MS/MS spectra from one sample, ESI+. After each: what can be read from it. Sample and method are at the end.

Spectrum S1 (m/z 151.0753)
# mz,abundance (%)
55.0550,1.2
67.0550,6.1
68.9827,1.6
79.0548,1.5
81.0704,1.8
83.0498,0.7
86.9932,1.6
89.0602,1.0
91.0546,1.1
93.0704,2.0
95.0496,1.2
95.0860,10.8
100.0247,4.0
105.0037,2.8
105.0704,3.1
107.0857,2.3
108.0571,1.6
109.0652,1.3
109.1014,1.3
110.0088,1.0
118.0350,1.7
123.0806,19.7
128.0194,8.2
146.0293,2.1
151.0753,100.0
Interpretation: By mass alone: 123.0806 C8H11O+, 107.0857 C8H11+, 105.0704 C8H9+, 95.0860 C7H11+, 93.0704 C7H9+. Retention time: 151 s.

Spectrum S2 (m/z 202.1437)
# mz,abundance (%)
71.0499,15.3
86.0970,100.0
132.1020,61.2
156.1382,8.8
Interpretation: By mass alone: 156.1382 C9H18NO+, 132.1020 C6H14NO2+, 86.0970 C5H12N+. Often a marker: 86.0970 (leucine or isoleucine immonium); isomers are possible. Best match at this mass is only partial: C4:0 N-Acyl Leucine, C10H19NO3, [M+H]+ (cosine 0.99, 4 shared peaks). Retention time: 152 s.

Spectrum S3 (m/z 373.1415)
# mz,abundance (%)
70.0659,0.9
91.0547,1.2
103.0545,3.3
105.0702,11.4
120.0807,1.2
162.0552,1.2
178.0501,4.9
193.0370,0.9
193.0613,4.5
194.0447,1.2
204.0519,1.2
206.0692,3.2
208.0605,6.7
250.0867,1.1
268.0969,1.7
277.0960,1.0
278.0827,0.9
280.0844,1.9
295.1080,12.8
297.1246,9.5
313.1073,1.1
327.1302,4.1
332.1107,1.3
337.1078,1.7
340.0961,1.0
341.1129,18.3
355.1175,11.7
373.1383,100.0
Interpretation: By mass alone: 120.0807 C8H10N+, 105.0702 C8H9+, 103.0545 C8H7+, 91.0547 C7H7+. Retention time: 152 s.

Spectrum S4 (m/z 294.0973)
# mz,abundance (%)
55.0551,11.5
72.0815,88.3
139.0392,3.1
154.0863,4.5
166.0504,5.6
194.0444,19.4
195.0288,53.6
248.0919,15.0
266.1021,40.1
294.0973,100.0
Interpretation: By mass alone: 154.0863 C8H12NO2+. Retention time: 153 s.

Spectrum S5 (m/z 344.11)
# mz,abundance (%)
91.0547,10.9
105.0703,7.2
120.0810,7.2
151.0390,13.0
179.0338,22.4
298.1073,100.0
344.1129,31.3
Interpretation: By mass alone: 151.0390 C8H7O3+, 120.0810 C8H10N+, 105.0703 C8H9+, 91.0547 C7H7+. Retention time: 155 s.

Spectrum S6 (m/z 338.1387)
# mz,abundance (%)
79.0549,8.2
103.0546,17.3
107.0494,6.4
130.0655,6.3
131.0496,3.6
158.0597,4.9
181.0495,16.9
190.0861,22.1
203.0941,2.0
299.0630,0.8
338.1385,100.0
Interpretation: By mass alone: 130.0655 C9H8N+, 107.0494 C7H7O+, 103.0546 C8H7+. Often a marker: 130.0655 (indole methylene); isomers are possible. Retention time: 155 s.

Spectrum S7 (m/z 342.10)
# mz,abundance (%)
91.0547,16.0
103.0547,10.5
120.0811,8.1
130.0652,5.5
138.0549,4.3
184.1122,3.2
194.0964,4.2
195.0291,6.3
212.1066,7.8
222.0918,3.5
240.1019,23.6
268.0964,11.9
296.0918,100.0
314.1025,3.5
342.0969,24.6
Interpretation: By mass alone: 130.0652 C9H8N+, 120.0811 C8H10N+, 103.0547 C8H7+, 91.0547 C7H7+. Often a marker: 91.0547 (benzyl or tropylium); isomers are possible. Retention time: 156 s.

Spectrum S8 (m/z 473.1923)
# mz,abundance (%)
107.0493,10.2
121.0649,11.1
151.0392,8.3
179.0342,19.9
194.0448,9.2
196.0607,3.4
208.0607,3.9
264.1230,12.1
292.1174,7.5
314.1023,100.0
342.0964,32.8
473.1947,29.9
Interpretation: By mass alone: 121.0649 C8H9O+, 107.0493 C7H7O+. Retention time: 157 s.

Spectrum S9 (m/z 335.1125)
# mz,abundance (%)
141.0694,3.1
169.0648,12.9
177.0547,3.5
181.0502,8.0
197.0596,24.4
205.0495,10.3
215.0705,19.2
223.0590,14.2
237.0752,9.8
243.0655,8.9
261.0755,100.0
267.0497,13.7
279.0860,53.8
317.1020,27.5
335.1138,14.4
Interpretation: Unknown. Retention time: 159 s.

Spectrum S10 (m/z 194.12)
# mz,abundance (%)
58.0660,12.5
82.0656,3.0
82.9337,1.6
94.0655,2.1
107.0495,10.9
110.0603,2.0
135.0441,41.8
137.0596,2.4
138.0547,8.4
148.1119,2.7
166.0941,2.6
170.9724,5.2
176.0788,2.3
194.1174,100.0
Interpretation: By mass alone: 82.0656 C5H8N+. Retention time: 160 s.

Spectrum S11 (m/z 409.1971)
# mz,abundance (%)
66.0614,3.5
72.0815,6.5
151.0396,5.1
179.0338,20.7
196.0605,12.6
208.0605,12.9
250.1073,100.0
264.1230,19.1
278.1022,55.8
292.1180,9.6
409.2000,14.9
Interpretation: Not annotated. Retention time: 161 s.

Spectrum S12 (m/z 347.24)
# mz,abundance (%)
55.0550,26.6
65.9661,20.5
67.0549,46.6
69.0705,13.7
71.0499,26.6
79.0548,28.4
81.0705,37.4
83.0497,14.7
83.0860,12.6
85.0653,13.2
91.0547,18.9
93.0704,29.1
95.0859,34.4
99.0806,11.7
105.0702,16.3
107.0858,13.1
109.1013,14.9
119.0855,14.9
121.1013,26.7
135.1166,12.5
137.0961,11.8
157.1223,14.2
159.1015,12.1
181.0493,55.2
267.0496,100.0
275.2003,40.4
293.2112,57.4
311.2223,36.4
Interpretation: By mass alone: 121.1013 C9H13+, 95.0859 C7H11+, 93.0704 C7H9+, 81.0705 C6H9+, 79.0548 C6H7+. Retention time: 164 s.

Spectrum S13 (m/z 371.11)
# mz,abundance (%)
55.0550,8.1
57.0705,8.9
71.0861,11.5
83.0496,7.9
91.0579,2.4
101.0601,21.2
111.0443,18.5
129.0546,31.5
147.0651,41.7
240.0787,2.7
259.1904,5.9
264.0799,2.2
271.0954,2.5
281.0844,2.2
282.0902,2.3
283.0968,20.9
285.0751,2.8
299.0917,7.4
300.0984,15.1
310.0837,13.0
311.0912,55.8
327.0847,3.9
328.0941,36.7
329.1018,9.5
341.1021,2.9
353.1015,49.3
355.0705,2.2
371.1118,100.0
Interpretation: By mass alone: 129.0546 C6H9O3+, 111.0443 C6H7O2+, 101.0601 C5H9O2+, 83.0496 C5H7O+, 71.0861 C5H11+. Retention time: 167 s.

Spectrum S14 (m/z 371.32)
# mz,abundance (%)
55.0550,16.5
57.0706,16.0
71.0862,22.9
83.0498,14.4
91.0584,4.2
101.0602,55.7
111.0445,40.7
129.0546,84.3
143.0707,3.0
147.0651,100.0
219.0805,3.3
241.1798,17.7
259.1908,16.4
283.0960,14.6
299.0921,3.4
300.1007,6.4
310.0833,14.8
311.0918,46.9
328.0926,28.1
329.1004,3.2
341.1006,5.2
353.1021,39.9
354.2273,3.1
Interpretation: By mass alone: 129.0546 C6H9O3+, 111.0445 C6H7O2+, 101.0602 C5H9O2+, 83.0498 C5H7O+. Retention time: 168 s.

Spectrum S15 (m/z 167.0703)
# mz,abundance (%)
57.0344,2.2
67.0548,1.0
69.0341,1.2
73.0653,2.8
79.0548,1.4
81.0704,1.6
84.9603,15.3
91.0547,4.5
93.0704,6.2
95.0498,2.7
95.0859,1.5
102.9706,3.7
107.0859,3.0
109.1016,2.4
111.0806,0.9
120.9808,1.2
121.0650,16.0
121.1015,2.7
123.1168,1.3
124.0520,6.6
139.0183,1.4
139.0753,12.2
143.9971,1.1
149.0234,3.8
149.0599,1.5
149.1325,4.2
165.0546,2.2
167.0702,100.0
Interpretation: By mass alone: 121.0650 C8H9O+, 107.0859 C8H11+, 93.0704 C7H9+, 91.0547 C7H7+, 73.0653 C4H9O+. Often a marker: 91.0547 (benzyl or tropylium); isomers are possible. Retention time: 168 s.

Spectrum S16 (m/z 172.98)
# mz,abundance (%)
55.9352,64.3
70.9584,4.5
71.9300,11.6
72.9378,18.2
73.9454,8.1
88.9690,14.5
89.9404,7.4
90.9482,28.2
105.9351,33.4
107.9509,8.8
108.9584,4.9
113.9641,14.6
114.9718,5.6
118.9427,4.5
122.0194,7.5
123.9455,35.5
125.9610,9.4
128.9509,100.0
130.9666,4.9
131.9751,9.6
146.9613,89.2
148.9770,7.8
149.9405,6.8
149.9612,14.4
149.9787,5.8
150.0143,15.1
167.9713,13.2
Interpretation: Reads as inorganic or metal-containing ion. Estimated probability 0.80. Retention time: 169 s.

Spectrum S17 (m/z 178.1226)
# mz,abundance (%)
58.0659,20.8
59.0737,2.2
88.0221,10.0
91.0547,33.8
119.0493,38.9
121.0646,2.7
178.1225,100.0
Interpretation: By mass alone: 91.0547 C7H7+. Often a marker: 91.0547 (benzyl or tropylium); isomers are possible. Retention time: 172 s.

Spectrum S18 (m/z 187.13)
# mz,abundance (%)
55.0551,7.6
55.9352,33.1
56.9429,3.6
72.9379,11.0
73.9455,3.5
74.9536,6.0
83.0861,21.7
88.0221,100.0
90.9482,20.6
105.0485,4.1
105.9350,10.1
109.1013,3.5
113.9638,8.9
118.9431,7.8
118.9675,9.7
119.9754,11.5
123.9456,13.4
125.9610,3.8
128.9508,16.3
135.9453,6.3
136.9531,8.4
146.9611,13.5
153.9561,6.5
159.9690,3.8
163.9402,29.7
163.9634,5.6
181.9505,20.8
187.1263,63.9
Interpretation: Reads as inorganic or metal-containing ion. Estimated probability 0.80. Retention time: 175 s.

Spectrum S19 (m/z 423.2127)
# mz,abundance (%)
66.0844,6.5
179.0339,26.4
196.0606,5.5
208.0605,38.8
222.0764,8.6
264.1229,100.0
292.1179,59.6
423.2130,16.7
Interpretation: No confident match or formula. Retention time: 175 s.

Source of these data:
Organism: Epicoccum nigrum
MS platform: Q Exactive Plus
Preparation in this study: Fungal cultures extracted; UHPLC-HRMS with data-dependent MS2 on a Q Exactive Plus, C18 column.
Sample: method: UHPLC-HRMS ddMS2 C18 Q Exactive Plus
Title: environmental fungi dataset 01
